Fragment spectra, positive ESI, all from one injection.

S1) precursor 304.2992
58.066 0.19 C3H8N+, 81.070 0.01, 91.054 0.54 C7H7+, 92.058 0.04, 109.101 0.01, 212.237 0.28 C14H30N+, 213.241 0.05, 304.299 1.00 C21H38N+ (precursor)
[M]+ of C21H38N; probably Benzododecinium, CCCCCCCCCCCC[N+](C)(C)Cc1ccccc1 or a near isomer. RT = 5.2 min.
Structure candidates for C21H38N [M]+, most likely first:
0.82 Benzododecinium, CCCCCCCCCCCC[N+](C)(C)Cc1ccccc1
0.18 other

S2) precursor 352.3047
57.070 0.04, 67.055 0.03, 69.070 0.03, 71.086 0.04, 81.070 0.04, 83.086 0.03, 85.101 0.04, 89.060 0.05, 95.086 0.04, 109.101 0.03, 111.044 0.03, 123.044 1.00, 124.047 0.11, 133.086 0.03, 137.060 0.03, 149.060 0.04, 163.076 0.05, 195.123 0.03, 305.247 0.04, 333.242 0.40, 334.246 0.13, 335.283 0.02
Best ion formula, uncertain: C18H42NO5+. A better scan would help confirm this. RT = 5.1 min

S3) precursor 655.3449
67.055 0.09 C5H7+, 69.070 0.03, 79.055 0.03, 81.070 0.13 C6H9+, 83.086 0.02, 93.070 0.05 C7H9+, 95.086 0.18 C7H11+, 98.984 0.61, 107.085 0.04 C8H11+, 109.102 0.08 C8H13+, 121.101 0.21 C9H13+, 123.117 0.02, 135.117 0.13 C10H15+, 149.133 0.05 C11H17+, 155.010 1.00, 173.021 0.38 C8H6NaO3+, 229.047 0.18 C11H10NaO4+, 247.058 0.17 C11H12NaO5+, 247.242 0.14 C18H31+, 447.351 0.04
Best ion formula, uncertain: C35H52NaO10+. Another ion of the same compound would help confirm this. RT = 5.1 min

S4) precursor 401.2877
81.070 0.02 C6H9+, 95.086 0.02 C7H11+, 107.086 0.01 C8H11+, 109.101 0.02 C8H13+, 115.037 0.34 C3H8NaO3+, 116.040 0.01, 120.066 0.02, 121.102 0.01, 131.085 0.02 C10H11+, 135.117 0.01, 147.117 0.01, 283.263 0.01 C18H35O2+, 297.298 0.02, 309.241 0.02, 323.237 0.02, 369.244 0.01, 401.288 1.00 C20H42NaO6+ (precursor)
Ion C20H42NaO6+, likely [M+Na]+ of C20H42O6; structure open. RT = 5.1 min

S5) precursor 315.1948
57.070 0.02, 67.055 0.02, 69.070 0.02, 76.040 0.10, 81.070 0.04, 83.086 0.02, 93.070 0.02, 95.086 0.03, 97.101 0.02, 105.034 0.14 C7H5O+, 107.086 0.02, 109.101 0.03, 121.101 0.03, 135.117 0.03, 149.060 1.00 C9H9O2+, 150.063 0.10, 187.112 0.20 C13H15O+, 188.115 0.03, 269.192 0.02, 279.232 0.03, 315.195 0.18 C20H27O3+ (precursor)
Ion C20H27O3+, likely [M+H]+ of C20H26O3; structure open. RT = 5.1 min.
Structure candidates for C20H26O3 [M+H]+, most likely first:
0.25 CC(C)c1ccc2c(c1)C(=O)CC1C(C)(C(=O)O)CCCC21C
0.12 CC(C)c1ccc2c(c1)C(=O)CC1C(C)(OC=O)CCCC21C
0.07 C=C(CO)c1ccc2c(c1)CCC1C(C)(C(=O)O)CCCC21C
0.05 Estradiol acetate, CC(=O)Oc1ccc2c(c1)CCC1C2CCC2(C)C(O)CCC12
0.03 CC(C)c1c(O)ccc2c1C=CC1C(C)(C(=O)O)CCCC21C
0.48 other

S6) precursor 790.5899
57.034 0.08 C3H5O+, 59.050 1.00 C3H7O+, 60.053 0.02, 99.081 0.02, 115.075 0.05 C6H11O2+, 117.091 0.33 C6H13O2+, 175.133 0.11 C9H19O3+, 184.073 0.02, 233.175 0.04, 447.347 0.03
[M+NH4]+ of C39H80O14, probably CC(O)COC(C)COC(C)COC(C)COC(C)COC(C)COC(C)COC(C)COC(C)COC(C)COC(C)COC(C)COC(C)CO. Likely class: Organooxygen compounds. RT = 5.2 min.
Structure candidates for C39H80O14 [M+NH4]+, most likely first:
0.77 CC(O)COC(C)COC(C)COC(C)COC(C)COC(C)COC(C)COC(C)COC(C)COC(C)COC(C)COC(C)COC(C)CO
0.23 other

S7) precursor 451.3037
57.034 0.03 C3H5O+, 57.070 0.02 C4H9+, 67.055 0.03 C5H7+, 69.070 0.03 C5H9+, 71.086 0.01, 72.098 0.01, 81.070 0.03 C6H9+, 83.086 0.02 C6H11+, 88.039 0.02, 89.060 0.03, 93.070 0.03 C7H9+, 95.085 0.08 C7H11+, 105.070 0.03 C8H9+, 107.085 0.02 C8H11+, 109.101 0.03 C8H13+, 115.037 0.37 C3H8NaO3+, 121.101 0.02 C9H13+, 123.044 0.08 C7H7O2+, 123.117 0.02 C9H15+, 133.101 0.03 C10H13+, 140.068 0.02, 145.100 0.02, 149.059 0.02 C9H9O2+, 155.070 0.02 C8H11O3+, 164.097 0.02, 165.091 0.03 C10H13O2+, 175.113 0.02, 217.107 0.02 C10H17O5+, 278.284 0.03, 296.293 0.02, 355.071 0.01, 359.257 0.07, 369.157 0.02, 412.184 0.02, 437.820 0.02, 451.303 1.00 C24H44NaO6+ (precursor)
Ion C24H44NaO6+, likely [M+Na]+ of C24H44O6; structure open. RT = 5.2 min

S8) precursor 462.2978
67.055 0.24 C5H7+, 69.070 0.23 C5H9+, 81.070 0.51 C6H9+, 93.070 0.26 C7H9+, 95.086 0.61 C7H11+, 105.070 0.18 C8H9+, 107.086 0.31 C8H11+, 109.101 0.41 C8H13+, 119.086 0.30 C9H11+, 121.101 0.43 C9H13+, 123.117 0.18 C9H15+, 133.101 0.31 C10H13+, 135.117 0.26 C10H15+, 147.117 0.27 C11H15+, 149.096 0.26 C10H13O+, 149.133 0.23 C11H17+, 151.076 0.15 C9H11O2+, 159.117 0.31 C12H15+, 161.133 0.25 C12H17+, 173.132 0.25 C13H17+, 175.148 0.28 C13H19+, 176.993 0.18, 177.164 0.52 C13H21+, 189.164 0.29 C14H21+, 201.164 0.16 C15H21+, 231.175 0.18 C16H23O+, 251.029 0.14, 290.284 0.91 C20H36N+, 291.288 0.19, 308.294 1.00 C20H38NO+, 309.297 0.21, 367.301 0.22, 407.331 0.16, 443.355 0.15, 444.288 0.51 C23H43NO5P+, 462.298 0.55 C23H45NO6P+ (precursor)
Likely the lipid LPE O-18:3 (C23H44NO6P, [M+H]+). A better scan would help confirm this. RT = 5.1 min

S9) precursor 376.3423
55.055 0.36 C4H7+, 57.034 0.29 C3H5O+, 57.070 0.47 C4H9+, 59.050 0.09 C3H7O+, 67.055 0.32 C5H7+, 69.070 0.86 C5H9+, 71.086 0.30 C5H11+, 75.044 0.10 C3H7O2+, 81.070 0.55 C6H9+, 83.086 0.92 C6H11+, 85.101 0.09 C6H13+, 89.060 0.66, 91.054 0.08 C7H7+, 93.070 0.11 C7H9+, 95.085 0.40 C7H11+, 96.088 0.08, 97.101 1.00 C7H13+, 101.060 0.65 C5H9O2+, 107.086 0.12 C8H11+, 109.101 0.50 C8H13+, 111.117 0.67 C8H15+, 119.070 0.38 C5H11O3+, 121.101 0.16 C9H13+, 123.044 0.12, 123.117 0.17 C9H15+, 125.132 0.10 C9H17+, 135.117 0.27 C10H15+, 137.081 0.93 C5H13O4+, 149.133 0.10 C11H17+, 163.075 0.12, 173.132 0.08 C13H17+, 177.092 0.09, 263.237 0.17 C18H31O+, 323.257 0.56, 335.189 0.23, 357.278 0.11
Ion C21H46NO4+, likely [M+NH4]+ of C21H42O4; structure open. RT = 5.1 min

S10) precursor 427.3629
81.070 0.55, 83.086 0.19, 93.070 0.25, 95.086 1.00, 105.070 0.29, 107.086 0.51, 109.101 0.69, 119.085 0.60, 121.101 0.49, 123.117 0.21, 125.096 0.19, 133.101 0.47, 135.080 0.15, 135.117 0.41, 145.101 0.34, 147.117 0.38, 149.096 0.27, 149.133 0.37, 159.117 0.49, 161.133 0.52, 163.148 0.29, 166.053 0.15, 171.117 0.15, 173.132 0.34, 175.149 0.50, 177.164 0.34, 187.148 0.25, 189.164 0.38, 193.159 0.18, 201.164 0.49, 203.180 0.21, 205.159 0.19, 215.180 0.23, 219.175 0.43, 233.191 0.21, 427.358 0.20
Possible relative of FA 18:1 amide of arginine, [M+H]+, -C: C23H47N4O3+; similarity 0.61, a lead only. Formula candidates: C23H47N4O3+ (100% of fragment height). If right, neutral C23H46N4O3, [M+H]+. Assuming C23H47N4O3+: fragments: 233.191 C16H25O+, 219.175 C15H23O+, 215.180 C16H23+, 205.159 C14H21O+, 203.180 C15H23+, 201.164 C15H21+, 193.159 C13H21O+, 189.164 C14H21+, 187.148 C14H19+, 177.164 C13H21+, 175.149 C13H19+, 173.132 C13H17+, 171.117 C13H15+, 163.148 C12H19+, 161.133 C12H17+, 159.117 C12H15+, 149.133 C11H17+, 149.096 C10H13O+, 147.117 C11H15+, 145.101 C11H13+, 135.117 C10H15+, 135.080 C9H11O+, 133.101 C10H13+, 125.096 C8H13O+, 123.117 C9H15+, 121.101 C9H13+, 119.085 C9H11+, 109.101 C8H13+, 107.086 C8H11+, 105.070 C8H9+, 95.086 C7H11+, 93.070 C7H9+, 83.086 C6H11+, 81.070 C6H9+. RT = 5.1 min

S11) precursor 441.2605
55.055 0.03, 57.034 0.05 C3H5O+, 57.070 0.06 C4H9+, 59.050 0.02, 69.070 0.07 C5H9+, 71.086 0.05 C5H11+, 81.070 0.04, 83.086 0.07 C6H11+, 85.101 0.04, 89.060 0.04 C4H9O2+, 93.070 0.02, 95.086 0.06 C7H11+, 97.101 0.08 C7H13+, 98.984 0.41 H4O4P+, 107.086 0.03, 109.101 0.04 C8H13+, 111.117 0.04, 119.086 0.03, 121.101 0.03, 133.086 0.03, 133.101 0.02, 135.117 0.02, 147.117 0.02, 151.075 0.05 C9H11O2+, 155.010 1.00 C3H8O5P+, 156.014 0.03, 161.133 0.03, 173.021 0.14 C3H10O6P+, 189.164 0.02, 201.164 0.02, 229.047 0.13 C6H14O7P+, 235.169 0.02
A weak lead: LPG O-14:1, C20H41O8P, [M+H]+. RT = 5.1 min

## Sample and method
Source: Mus musculus
Instrument: Q Exactive
Sample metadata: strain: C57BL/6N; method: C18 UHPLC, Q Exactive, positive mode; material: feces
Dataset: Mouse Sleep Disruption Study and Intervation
